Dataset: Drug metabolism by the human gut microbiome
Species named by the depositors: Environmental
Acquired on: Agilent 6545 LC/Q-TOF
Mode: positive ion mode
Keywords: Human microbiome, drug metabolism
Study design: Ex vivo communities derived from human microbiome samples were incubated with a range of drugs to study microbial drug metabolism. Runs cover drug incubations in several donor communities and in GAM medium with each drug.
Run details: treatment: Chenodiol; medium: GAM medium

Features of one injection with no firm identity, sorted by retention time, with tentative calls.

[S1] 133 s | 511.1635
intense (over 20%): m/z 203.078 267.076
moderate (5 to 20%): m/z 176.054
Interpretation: Best ion formula, uncertain: C20H32N4NaO6S2+. Likely class: Carboxylic acids and derivatives.

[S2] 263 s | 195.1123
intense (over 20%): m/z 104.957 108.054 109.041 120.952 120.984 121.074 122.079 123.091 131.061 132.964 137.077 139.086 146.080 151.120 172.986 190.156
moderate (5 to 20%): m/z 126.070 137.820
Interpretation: Best ion formula, uncertain: C10H15N2O2+. Some main peaks are unassigned, so the spectrum may be mixed.

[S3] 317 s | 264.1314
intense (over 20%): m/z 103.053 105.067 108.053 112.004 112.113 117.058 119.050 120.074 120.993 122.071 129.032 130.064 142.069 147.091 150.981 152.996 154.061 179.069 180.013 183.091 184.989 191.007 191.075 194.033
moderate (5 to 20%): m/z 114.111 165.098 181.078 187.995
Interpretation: Fragments with one fitting formula: 112.113 C7H14N+.

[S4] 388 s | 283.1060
intense (over 20%): m/z 108.055 109.062 [C5H10NaO+]
moderate (5 to 20%): m/z 103.055 [C8H7+] 107.048 [C7H7O+] 107.974 119.044 [C3H7N2O3+] 120.051 120.077 [C6H11NNa+] 124.975 136.024 152.068 [C6H11NNaO2+] 156.079 [C11H10N+] 158.026 163.061 167.063 169.076 [C11H9N2+] 173.058 192.058 206.077 [C9H13NNaO3+ (C5H3N lost)] 211.086 [C13H11N2O+ (CH5NaO2 lost)] 216.028 281.051
faint (up to 5%): m/z 130.062 [C7H9NNa+] 133.072 [C6H10N2Na+] 140.046 [C8H7NNa+] 161.026 186.021 244.015
Interpretation: [M+Na]+ of C14H16N2O3; best candidate, uncertain: cyclo(Phe-4-Hyp), O=C1C(Cc2ccccc2)N=C(O)C2CC(O)CN12. Likely class: Carboxylic acids and derivatives. Another ion of the same compound would help confirm this.

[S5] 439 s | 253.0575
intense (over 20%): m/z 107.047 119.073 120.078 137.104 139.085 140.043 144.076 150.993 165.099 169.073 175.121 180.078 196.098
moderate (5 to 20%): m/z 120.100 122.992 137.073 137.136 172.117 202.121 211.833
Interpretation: Fragments with one fitting formula: 120.100 C5H14NO2+.

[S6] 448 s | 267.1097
intense (over 20%): m/z 107.057 [C4H8N2Na+] 112.988 118.062 [C6H9NNa+] 120.083 130.062 [C7H9NNa+] 131.016 134.083 140.046 [C8H7NNa+] 154.063 [C9H9NNa+] 155.066 162.046 165.098 167.057 [C9H8N2Na+] 168.069 176.037 177.104 179.151 181.086 182.080 195.091 [C13H11N2+ (CH5NaO2 lost)] 206.082 213.137 223.076 228.073 248.974
moderate (5 to 20%): m/z 125.068 [C4H10N2NaO+] 169.071 249.095
Interpretation: [M+Na]+ of C14H16N2O2; a weak lead is cyclo(L-Phe-D-Pro), O=C1NC(Cc2ccccc2)C(=O)N2CCCC12 or something close to it. Another ion of the same compound would help confirm this.

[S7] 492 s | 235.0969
intense (over 20%): m/z 115.054 [C9H7+] 140.049 [C10H6N+ (C4H5N3 lost)] 154.064 [C11H8N+ (C3H3N3 lost)] 167.059 [C11H7N2+ (C3H4N2 lost)] 181.074 [C12H9N2+ (C2H2N2 lost)] 208.085 [C13H10N3+ (HCN lost)] 235.097 [C14H11N4+ precursor]
moderate (5 to 20%): m/z 103.054 [C8H7+] 127.053 [C10H7+] 141.057 164.048 168.066 194.069 [C12H8N3+ (C2H3N lost)] 207.077
faint (up to 5%): m/z 120.080 152.048 [C11H6N+ (C3H5N3 lost)] 180.068
Interpretation: Likely formula C14H10N4 ([M+H]+, ion C14H11N4+).
Ranked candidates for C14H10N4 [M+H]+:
1-(1H-imidazol-5-yl)-9H-pyrido[3,4-b]indole, c1ccc2c(c1)[nH]c1c(-c3cnc[nH]3)nccc12: 0.32
1-(1H-pyrazol-5-yl)-9H-pyrido[3,4-b]indole, c1ccc2c(c1)[nH]c1c(-c3ccn[nH]3)nccc12: 0.07
1-(1H-imidazol-2-yl)-9H-pyrido[3,4-b]indole, c1ccc2c(c1)[nH]c1c(-c3ncc[nH]3)nccc12: 0.05
none of these: 0.56

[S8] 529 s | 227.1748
intense (over 20%): m/z 110.096 [C7H12N+] 112.112 [C7H14N+] 113.034 [C4H5N2O2+] 114.042 114.091 [C6H12NO+] 140.048 167.060
moderate (5 to 20%): m/z 108.081 [C7H10N+] 111.056 [C5H7N2O+] 111.102 125.105 126.091 [C7H12NO+] 136.095 154.158 [C10H20N+ (C2H3NO2 lost)] 166.049
faint (up to 5%): m/z 109.074 151.124 [C9H15N2+ (C3H8O2 lost)]
Interpretation: Ion formula C12H23N2O2+; adduct and structure open. Likely class: Carboxylic acids and derivatives.

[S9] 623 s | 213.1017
intense (over 20%): m/z 103.055 [C8H7+] 116.048 [C8H6N+ (C5H7NO lost)] 117.058 118.063 130.065 [C9H8N+ (C4H5NO lost)] 144.066 157.074 [C10H9N2+ (C3H4O lost)] 185.108 [C12H13N2+ (CO lost)]
moderate (5 to 20%): m/z 102.047 104.047 107.088 128.060 129.030 129.068 [C10H9+ (C3H4N2O lost)] 140.047 145.078 147.983 152.046 153.958 154.039 154.061 156.040 167.052 170.084 183.084 198.067
Interpretation: Best ion formula, uncertain: C13H13N2O+.
Ranked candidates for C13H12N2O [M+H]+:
cyclopropyl-(4-imidazol-1-ylphenyl)methanone, O=C(c1ccc(-n2ccnc2)cc1)C1CC1: 0.10
1-phenyl-6,7-dihydro-5H-indazol-4-one, O=C1CCCc2c1cnn2-c1ccccc1: 0.04
none of these: 0.86

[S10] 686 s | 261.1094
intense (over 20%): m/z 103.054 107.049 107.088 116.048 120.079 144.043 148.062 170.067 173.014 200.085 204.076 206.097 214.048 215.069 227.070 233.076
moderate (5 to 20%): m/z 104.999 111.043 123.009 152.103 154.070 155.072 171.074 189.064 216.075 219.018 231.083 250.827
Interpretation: Precursor loses C2H4 to 233.076. Fragments with one fitting formula: 103.054 C8H7+.

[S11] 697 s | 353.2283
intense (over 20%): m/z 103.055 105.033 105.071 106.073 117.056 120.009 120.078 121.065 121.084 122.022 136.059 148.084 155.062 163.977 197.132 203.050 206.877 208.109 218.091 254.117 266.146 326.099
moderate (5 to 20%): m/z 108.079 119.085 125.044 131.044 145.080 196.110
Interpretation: Fragments with one fitting formula: 121.084 C5H13O3+, 119.085 C9H11+, 105.071 C8H9+, 103.055 C8H7+.

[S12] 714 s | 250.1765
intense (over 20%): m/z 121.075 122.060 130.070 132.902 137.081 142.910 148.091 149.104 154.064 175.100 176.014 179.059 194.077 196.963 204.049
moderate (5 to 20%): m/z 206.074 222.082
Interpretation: Best ion formula, uncertain: C13H25NNaO2+. Another ion of the same compound would help confirm this. Some main peaks are unassigned, so the spectrum may be mixed.

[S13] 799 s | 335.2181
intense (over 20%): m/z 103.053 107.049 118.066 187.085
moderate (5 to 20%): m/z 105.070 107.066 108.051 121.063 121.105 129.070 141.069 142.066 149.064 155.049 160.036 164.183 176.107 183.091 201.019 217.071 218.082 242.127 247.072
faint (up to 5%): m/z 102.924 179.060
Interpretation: Fragments with one fitting formula: 129.070 C10H9+, 118.066 C8H8N+, 105.070 C8H9+.

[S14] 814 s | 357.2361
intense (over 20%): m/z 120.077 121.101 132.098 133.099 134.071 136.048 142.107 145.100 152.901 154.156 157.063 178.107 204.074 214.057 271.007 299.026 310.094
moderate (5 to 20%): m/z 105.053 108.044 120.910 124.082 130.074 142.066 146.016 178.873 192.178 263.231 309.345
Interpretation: Precursor loses C8H13NO5 to 154.156. Fragments with one fitting formula: 145.100 C11H13+, 121.101 C9H13+.

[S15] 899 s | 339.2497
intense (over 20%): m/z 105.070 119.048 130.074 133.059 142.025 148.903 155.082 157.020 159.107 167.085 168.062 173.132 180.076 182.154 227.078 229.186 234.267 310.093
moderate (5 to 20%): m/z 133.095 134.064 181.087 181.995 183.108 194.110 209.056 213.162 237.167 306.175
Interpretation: Fragments with one fitting formula: 105.070 C8H9+.

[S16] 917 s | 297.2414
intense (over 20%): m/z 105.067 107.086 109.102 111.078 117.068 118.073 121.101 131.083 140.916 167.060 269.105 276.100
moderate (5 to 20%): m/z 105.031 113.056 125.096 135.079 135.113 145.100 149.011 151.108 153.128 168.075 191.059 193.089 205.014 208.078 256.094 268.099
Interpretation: Best ion formula, uncertain: C18H33O3+. Some main peaks are unassigned, so the spectrum may be mixed.

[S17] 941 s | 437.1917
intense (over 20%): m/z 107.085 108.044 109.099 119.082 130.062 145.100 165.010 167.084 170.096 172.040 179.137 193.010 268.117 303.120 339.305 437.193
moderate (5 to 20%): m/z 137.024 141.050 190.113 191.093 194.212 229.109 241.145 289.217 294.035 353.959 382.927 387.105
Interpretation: Fragments with one fitting formula: 170.096 C12H12N+, 107.085 C8H11+.

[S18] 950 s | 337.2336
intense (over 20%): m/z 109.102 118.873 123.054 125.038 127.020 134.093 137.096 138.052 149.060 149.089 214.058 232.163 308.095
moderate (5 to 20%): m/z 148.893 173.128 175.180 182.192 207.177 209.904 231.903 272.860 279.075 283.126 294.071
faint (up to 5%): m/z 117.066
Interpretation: Best ion formula, uncertain: C18H34NaO4+. Another ion of the same compound would help confirm this. Some main peaks are unassigned, so the spectrum may be mixed.

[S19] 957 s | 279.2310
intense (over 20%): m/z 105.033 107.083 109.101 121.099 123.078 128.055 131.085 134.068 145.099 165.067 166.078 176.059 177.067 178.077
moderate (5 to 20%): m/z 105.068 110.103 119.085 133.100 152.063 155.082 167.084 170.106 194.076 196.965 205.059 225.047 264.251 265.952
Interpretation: Best ion formula, uncertain: C18H31O2+. Some main peaks are unassigned, so the spectrum may be mixed.
